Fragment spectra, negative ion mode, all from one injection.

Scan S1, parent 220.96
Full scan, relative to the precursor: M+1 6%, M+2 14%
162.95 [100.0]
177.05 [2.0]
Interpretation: The ion is C8H5Cl2O3-. What was isolated is the M+2 isotope of that ion. Retention time: 26.8 min. Collision energy 35.

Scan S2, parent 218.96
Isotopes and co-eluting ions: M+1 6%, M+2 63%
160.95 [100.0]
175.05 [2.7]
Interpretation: [M-H]- of C8H6Cl2O3; best candidate, uncertain: 2,4-Dichlorophenoxyacetic acid, O=C(O)COc1ccc(Cl)cc1Cl. Retention time: 26.9 min. Collision energy 35.

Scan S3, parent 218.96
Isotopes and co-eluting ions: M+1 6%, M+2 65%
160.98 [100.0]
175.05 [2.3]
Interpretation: Best ion formula, uncertain: C8H5Cl2O3-. This scan alone may not settle the call. Retention time: 26.8 min. Collision energy 35.

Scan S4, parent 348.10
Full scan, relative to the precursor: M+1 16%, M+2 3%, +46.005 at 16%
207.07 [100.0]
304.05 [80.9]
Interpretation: Tentatively Ampicillin, CC1(C)SC2C(NC(=O)C(N)c3ccccc3)C(=O)N2C1C(=O)O or a related isomer (C16H19N3O4S, [M-H]-). This scan alone may not settle the call. Confidence 0.68. Retention time: 26.9 min. Collision energy 35.
Ranked candidates for C16H19N3O4S [M-H]-: Ampicillin, CC1(C)SC2C(NC(=O)C(N)c3ccccc3)C(=O)N2C1C(=O)O 0.68; Penicillin T, CC1(C)SC2C(NC(=O)Cc3ccc(N)cc3)C(=O)N2C1C(=O)O 0.03; other 0.29

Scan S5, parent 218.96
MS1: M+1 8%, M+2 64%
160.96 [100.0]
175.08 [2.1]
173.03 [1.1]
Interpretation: Best ion formula, uncertain: C8H5Cl2O3-. Retention time: 27.0 min. Collision energy 35.

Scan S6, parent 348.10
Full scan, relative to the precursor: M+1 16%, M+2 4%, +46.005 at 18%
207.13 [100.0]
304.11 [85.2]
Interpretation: Best ion formula, uncertain: C16H18N3O4S-. This scan alone may not settle the call. Retention time: 26.9 min. Collision energy 35.

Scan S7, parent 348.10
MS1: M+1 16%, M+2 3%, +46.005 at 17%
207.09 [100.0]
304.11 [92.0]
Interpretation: Tentatively Ampicillin, CC1(C)SC2C(NC(=O)C(N)c3ccccc3)C(=O)N2C1C(=O)O or a related isomer (C16H19N3O4S, [M-H]-). This scan alone may not settle the call. Confidence 0.68. Retention time: 27.0 min. Collision energy 35.
Ranked candidates for C16H19N3O4S [M-H]-: Ampicillin, CC1(C)SC2C(NC(=O)C(N)c3ccccc3)C(=O)N2C1C(=O)O 0.68; Penicillin T, CC1(C)SC2C(NC(=O)Cc3ccc(N)cc3)C(=O)N2C1C(=O)O 0.03; other 0.29

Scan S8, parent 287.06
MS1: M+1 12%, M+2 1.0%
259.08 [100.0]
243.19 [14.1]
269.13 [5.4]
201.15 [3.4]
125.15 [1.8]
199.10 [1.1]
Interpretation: Best ion formula, uncertain: C15H11O6-. This scan alone may not settle the call. Retention time: 26.9 min. Collision energy 35.

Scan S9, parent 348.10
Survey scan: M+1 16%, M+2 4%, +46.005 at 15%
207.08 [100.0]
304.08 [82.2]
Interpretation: Tentatively Ampicillin, CC1(C)SC2C(NC(=O)C(N)c3ccccc3)C(=O)N2C1C(=O)O or a related isomer (C16H19N3O4S, [M-H]-). This scan alone may not settle the call. Confidence 0.56. Retention time: 26.8 min. Collision energy 35.
Ranked candidates for C16H19N3O4S [M-H]-: Ampicillin, CC1(C)SC2C(NC(=O)C(N)c3ccccc3)C(=O)N2C1C(=O)O 0.56; CC1(C)SC2CN(NC(=O)Cc3ccccc3)C(=O)N2C1C(=O)O 0.06; Penicillin T, CC1(C)SC2C(NC(=O)Cc3ccc(N)cc3)C(=O)N2C1C(=O)O 0.06; cephradine, CC1=C(C(=O)O)N2C(=O)C(NC(=O)C(N)C3=CCC=CC3)C2SC1 0.04; other 0.28

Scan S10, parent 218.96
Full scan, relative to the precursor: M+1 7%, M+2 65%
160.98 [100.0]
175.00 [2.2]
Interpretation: Best ion formula, uncertain: C8H5Cl2O3-. Retention time: 26.9 min. Collision energy 35.

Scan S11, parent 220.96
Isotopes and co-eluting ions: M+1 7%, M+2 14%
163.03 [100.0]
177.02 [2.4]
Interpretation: Best ion formula, uncertain: C8H5Cl2O3-. What was isolated is the M+2 isotope of that ion. Retention time: 26.9 min. Collision energy 35.

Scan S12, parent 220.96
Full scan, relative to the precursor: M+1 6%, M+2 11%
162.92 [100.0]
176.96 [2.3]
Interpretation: Best ion formula, uncertain: C8H5Cl2O3-. What was isolated is the M+2 isotope of that ion. Retention time: 26.8 min. Collision energy 35.

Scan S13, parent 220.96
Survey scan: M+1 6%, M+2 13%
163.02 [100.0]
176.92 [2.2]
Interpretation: Best ion formula, uncertain: C8H5Cl2O3-. What was isolated is the M+2 isotope of that ion. Retention time: 27.0 min. Collision energy 35.

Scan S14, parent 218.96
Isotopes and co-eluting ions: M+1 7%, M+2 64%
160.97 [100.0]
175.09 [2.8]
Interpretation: Best ion formula, uncertain: C8H5Cl2O3-. Retention time: 26.9 min. Collision energy 35.

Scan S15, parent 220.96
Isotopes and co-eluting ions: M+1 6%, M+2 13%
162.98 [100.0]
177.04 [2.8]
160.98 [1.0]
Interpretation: Reads as inorganic or metal-containing ion. Confidence 0.80. Retention time: 26.9 min. Collision energy 35.

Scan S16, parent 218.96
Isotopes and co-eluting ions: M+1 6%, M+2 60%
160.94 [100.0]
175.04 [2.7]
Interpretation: Best ion formula, uncertain: C8H5Cl2O3-. Retention time: 26.9 min. Collision energy 35.

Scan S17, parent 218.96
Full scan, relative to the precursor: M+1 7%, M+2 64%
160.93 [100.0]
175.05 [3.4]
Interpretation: Best ion formula, uncertain: C8H5Cl2O3-. Retention time: 26.8 min. Collision energy 35.

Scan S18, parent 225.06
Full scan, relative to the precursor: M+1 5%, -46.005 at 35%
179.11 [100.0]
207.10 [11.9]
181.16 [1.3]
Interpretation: Best ion formula, uncertain: C7H13O8-. This scan alone may not settle the call. Retention time: 26.8 min. Collision energy 35.

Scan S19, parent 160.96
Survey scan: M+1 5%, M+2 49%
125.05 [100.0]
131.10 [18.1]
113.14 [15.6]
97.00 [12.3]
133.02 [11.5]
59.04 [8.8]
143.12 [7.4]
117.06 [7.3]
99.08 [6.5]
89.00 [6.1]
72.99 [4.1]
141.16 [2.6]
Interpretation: Best ion formula, uncertain: C6H3Cl2O-. May be an in-source fragment. Retention time: 27.0 min. Collision energy 35.

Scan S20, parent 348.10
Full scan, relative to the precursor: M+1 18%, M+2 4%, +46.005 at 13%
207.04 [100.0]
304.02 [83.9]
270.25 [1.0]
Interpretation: Best ion formula, uncertain: C16H18N3O4S-. This scan alone may not settle the call. Retention time: 26.9 min. Collision energy 35.

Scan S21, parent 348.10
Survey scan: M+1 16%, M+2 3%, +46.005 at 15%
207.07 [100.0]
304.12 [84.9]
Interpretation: Best ion formula, uncertain: C16H18N3O4S-. This scan alone may not settle the call. Retention time: 26.9 min. Collision energy 35.

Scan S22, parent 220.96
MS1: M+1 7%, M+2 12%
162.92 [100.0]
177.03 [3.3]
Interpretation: Best ion formula, uncertain: C8H5Cl2O3-. What was isolated is the M+2 isotope of that ion. Retention time: 26.9 min. Collision energy 35.

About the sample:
Listed for the study as a whole: Jatropha curcas, blank sample
Instrument: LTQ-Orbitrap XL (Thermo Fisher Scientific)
Run details: organism: Jatropha curcas; dev stage: stage 1 (female flower-buds); tissue: fruit; isolate: KDRI2022_SE15_JC0001
Study: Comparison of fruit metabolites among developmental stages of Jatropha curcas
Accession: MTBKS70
